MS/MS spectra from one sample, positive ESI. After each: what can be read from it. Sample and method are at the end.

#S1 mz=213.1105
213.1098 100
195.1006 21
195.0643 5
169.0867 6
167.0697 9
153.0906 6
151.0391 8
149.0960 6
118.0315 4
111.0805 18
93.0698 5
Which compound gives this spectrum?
Ion formula probably C9H18NaO4+. A better scan would help confirm this. RT 67 s.

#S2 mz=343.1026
325.0916 7 C15H17O8+ (loss of H2O)
312.0522 3
272.9920 3
268.7419 3
266.0104 3
181.0496 100 C9H9O4+ (loss of C6H10O5)
171.0651 5 C8H11O4+ (loss of C7H8O5)
155.0706 7 C8H11O3+ (loss of C7H8O6)
140.0470 11 C7H8O3+•
109.0284 4 C6H5O2+
95.0492 3
85.0284 5 C4H5O2+
81.0338 13 C5H5O+
What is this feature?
[M+H-H2O]+ of C15H20O10; a weak lead is COc1cc(C(=O)OCC2OC(O)C(O)C(O)C2O)cc(OC)c1O or something close to it. Class: Tannins. (p = 0.59). RT 93 s.
Possible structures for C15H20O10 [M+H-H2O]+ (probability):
  0.59 COc1cc(C(=O)OCC2OC(O)C(O)C(O)C2O)cc(OC)c1O
  0.05 Benzoic acid + 1O, 2MeO, O-Hex, COc1cc(C(=O)OC2OC(CO)C(O)C(O)C2O)cc(OC)c1O
  0.36 not listed

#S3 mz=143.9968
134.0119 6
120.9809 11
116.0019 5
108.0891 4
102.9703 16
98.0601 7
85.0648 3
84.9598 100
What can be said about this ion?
Reads as inorganic or metal-containing ion. (p = 0.80). RT 77 s.

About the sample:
Organism listed for the study: Homo sapiens
Instrument: Q Exactive
Study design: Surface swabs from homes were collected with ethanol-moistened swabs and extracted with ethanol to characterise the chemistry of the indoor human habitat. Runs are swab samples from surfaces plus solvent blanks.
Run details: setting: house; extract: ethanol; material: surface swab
Dataset: Homechem LCMS data
